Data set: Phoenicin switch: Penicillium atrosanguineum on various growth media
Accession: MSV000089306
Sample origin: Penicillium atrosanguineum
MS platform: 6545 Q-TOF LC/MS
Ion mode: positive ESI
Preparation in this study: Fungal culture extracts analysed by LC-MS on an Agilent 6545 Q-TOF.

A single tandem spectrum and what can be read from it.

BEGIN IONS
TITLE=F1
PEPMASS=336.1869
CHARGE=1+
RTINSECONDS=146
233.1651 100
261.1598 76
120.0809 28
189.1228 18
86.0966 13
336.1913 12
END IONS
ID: By mass alone: 120.0809 C8H10N+, 86.0966 C5H12N+. Commonly read as 120.0809 (phenylalanine immonium), though other structures fit. No confident formula. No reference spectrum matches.
